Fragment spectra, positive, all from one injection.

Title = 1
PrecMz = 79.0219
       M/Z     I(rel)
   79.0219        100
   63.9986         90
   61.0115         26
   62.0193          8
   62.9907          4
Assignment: Precursor loses H2O to 61.0115. Best ion formula, uncertain: C2H7OS+. (p = 0.90). Retention time: 133 s.
Possible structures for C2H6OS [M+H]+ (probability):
Dimethyl sulfoxide, C[S+](C)[O-], p=0.31
2-Mercaptoethanol, OCCS, p=0.04
something else, p=0.65

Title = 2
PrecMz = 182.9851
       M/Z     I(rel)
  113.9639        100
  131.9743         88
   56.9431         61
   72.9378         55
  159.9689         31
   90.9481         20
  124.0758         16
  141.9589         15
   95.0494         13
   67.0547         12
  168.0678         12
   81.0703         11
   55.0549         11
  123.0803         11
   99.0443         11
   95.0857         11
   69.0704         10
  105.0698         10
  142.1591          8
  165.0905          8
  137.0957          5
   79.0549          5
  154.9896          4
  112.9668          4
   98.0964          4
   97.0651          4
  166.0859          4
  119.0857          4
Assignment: Formula: undetermined. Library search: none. Retention time: 134 s.

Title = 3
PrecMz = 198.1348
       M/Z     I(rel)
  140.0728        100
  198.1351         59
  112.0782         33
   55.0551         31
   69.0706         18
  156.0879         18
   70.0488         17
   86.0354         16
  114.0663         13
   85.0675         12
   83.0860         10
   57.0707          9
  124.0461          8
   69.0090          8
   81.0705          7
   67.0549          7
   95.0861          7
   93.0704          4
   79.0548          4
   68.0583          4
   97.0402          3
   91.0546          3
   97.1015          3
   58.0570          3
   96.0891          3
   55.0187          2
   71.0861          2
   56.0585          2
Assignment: Precursor loses C3H6 to 156.0879. Best ion formula, uncertain: C8H16N5O+. The call may need more than this one scan. Retention time: 135 s.

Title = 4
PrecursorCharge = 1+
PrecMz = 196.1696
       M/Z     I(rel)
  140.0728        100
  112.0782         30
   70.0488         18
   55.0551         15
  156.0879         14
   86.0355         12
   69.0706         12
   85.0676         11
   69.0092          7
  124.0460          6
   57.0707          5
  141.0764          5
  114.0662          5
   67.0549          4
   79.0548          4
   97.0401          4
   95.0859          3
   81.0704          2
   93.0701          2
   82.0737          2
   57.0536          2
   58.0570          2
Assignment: The ion is C12H22NO+. A better scan would help confirm this. Some main peaks are unassigned, so the spectrum may be mixed. Retention time: 136 s.

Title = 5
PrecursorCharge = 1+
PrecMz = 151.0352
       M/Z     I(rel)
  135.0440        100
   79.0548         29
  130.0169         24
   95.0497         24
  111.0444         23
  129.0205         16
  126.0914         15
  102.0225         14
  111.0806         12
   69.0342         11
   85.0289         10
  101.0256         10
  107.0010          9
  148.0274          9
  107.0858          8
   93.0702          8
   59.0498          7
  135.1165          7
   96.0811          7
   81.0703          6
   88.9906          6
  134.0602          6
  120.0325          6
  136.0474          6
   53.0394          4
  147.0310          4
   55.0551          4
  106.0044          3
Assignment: Likely magnesium adduct ion: MgC5H7N2O2+. A better scan would help confirm this. (p = 0.77). Retention time: 138 s.

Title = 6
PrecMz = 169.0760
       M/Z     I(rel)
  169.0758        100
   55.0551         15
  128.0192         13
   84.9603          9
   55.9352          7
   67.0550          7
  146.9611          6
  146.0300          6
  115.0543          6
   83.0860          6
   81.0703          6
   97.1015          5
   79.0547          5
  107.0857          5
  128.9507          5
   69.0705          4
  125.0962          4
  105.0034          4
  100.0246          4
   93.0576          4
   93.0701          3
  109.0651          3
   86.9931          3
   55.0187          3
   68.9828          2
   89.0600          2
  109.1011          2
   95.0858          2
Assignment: Fragments with one fitting formula: 115.0543 C9H7+, 89.0600 C4H9O2+, 79.0547 C6H7+. Formula: undetermined. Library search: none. Retention time: 139 s.

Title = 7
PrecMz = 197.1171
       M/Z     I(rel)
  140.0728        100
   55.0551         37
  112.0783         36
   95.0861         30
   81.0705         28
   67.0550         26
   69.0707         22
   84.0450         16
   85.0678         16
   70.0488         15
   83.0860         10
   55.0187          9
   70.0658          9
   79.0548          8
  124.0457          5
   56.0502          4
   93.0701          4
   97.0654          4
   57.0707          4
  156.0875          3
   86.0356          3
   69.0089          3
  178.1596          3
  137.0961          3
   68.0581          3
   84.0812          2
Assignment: Best ion formula, uncertain: C11H17O3+. Retention time: 139 s.

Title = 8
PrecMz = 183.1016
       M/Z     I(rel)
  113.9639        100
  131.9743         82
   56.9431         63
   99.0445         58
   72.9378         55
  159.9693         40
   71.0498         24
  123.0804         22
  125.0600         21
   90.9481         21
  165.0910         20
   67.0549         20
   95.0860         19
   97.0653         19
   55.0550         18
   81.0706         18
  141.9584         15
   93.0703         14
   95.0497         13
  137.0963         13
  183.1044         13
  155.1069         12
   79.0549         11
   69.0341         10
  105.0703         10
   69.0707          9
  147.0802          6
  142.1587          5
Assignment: Precursor loses H2O to 165.0910, CO to 155.1069, CH2O2 to 137.0963, C2H4O2 to 123.0804. Best ion formula, uncertain: C10H15O3+. Retention time: 140 s.

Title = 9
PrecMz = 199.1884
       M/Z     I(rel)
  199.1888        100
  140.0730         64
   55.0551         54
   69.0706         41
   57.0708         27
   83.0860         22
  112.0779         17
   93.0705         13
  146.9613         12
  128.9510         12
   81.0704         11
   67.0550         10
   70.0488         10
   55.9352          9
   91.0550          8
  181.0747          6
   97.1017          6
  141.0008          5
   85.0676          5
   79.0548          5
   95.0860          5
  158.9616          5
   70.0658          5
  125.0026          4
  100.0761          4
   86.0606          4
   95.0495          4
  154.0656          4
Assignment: The ion is C12H24NO+. What was isolated is the M+1 isotope of that ion. (p = 0.98). Retention time: 144 s.

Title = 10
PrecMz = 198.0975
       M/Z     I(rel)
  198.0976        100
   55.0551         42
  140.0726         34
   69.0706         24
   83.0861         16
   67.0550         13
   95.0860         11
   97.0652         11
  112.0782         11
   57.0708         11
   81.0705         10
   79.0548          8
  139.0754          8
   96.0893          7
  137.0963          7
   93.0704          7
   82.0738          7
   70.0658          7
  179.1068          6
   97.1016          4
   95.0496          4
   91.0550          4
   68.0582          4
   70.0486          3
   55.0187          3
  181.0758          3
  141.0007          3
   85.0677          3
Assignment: Formula: undetermined. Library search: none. Retention time: 145 s.

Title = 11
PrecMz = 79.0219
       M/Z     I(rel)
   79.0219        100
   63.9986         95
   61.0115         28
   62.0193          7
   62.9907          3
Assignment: Precursor loses H2O to 61.0115. Best ion formula, uncertain: C2H7OS+. (p = 0.90). Retention time: 145 s.
Possible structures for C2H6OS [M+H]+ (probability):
Dimethyl sulfoxide, C[S+](C)[O-], p=0.31
2-Mercaptoethanol, OCCS, p=0.04
something else, p=0.65

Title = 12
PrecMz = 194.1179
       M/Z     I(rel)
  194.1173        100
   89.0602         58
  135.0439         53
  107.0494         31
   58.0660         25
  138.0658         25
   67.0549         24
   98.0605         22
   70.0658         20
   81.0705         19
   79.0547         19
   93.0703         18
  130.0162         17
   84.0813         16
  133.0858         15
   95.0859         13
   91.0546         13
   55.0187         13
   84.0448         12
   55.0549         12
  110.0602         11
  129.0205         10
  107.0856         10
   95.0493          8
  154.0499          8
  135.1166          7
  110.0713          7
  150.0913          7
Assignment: Precursor loses C3H9N to 135.0439. Best ion formula, uncertain: C11H16NO2+. (p = 0.78). Retention time: 146 s.

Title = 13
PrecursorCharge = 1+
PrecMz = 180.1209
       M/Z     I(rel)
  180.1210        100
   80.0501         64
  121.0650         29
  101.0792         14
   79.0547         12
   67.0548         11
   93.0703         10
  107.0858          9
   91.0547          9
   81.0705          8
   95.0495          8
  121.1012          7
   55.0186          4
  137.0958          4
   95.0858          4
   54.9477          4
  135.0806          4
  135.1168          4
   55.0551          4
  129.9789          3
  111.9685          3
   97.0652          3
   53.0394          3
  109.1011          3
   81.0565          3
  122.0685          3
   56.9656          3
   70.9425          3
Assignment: Formula: undetermined. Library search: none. Retention time: 146 s.

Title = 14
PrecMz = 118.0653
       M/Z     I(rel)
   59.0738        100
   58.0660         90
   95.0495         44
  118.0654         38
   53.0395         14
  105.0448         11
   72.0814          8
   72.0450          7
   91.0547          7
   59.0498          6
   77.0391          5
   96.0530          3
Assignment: The ion is C8H8N+. Retention time: 148 s.

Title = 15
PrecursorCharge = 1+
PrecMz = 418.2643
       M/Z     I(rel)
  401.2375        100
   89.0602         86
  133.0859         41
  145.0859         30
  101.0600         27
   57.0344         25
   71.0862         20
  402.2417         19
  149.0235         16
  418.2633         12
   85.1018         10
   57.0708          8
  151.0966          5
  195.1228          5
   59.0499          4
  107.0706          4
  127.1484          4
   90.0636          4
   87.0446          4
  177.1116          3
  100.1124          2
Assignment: Ion C17H40NO10+, likely [M+NH4]+ of C17H36O10; structure open. Likely class: Glycerolipids. (p = 0.95). Retention time: 150 s.
Possible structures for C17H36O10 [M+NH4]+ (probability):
OCCOCCOCCOCCOCCOCC(O)COCCOCCO (in silico), p=0.08
OCCOCCOCCOCCOCC(O)COCCOCCOCCO (in silico), p=0.07
something else, p=0.85

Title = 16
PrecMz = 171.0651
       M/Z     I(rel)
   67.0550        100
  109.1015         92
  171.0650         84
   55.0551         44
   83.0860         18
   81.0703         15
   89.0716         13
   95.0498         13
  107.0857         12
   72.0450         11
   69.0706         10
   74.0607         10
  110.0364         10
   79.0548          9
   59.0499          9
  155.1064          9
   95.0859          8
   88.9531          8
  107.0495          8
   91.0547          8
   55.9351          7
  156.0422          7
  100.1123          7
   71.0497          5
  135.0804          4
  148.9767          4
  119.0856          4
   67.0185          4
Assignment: Ion C8H11O4+, likely [M+H]+ of C8H10O4; structure open. (p = 0.77). Retention time: 150 s.

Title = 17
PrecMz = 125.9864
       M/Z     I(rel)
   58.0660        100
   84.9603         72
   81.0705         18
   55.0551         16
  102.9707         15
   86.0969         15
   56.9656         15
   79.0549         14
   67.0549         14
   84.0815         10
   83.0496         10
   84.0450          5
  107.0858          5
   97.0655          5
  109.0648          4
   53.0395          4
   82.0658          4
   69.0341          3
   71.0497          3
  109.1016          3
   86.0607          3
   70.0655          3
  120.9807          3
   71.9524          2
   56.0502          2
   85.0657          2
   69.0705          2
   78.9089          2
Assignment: Formula: undetermined. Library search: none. Retention time: 152 s.

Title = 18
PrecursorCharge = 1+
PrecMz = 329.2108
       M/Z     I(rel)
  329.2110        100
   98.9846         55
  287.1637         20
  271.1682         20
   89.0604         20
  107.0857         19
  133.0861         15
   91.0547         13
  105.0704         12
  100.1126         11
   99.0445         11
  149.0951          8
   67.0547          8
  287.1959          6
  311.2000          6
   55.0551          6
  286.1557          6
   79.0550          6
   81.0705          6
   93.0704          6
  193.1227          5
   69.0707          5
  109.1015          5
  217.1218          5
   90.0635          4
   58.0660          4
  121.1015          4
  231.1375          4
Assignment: Precursor loses C3H6 to 287.1637. The ion is C21H29O3+. Retention time: 153 s.

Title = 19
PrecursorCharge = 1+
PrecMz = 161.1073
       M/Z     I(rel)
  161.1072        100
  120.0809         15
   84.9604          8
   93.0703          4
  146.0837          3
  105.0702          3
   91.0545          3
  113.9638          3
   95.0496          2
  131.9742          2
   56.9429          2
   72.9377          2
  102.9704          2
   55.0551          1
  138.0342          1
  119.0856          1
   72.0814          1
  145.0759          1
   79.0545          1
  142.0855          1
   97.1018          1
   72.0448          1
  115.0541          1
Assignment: Fragments with one fitting formula: 120.0809 C8H10N+, 105.0702 C8H9+, 93.0703 C7H9+. Formula: undetermined. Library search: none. Retention time: 153 s.

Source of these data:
Study organism: Water
Study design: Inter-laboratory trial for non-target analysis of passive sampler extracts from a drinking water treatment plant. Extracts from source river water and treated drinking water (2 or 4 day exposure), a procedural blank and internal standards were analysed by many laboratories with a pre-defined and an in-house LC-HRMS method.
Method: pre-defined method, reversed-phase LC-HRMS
Material: river water passive sampler extract
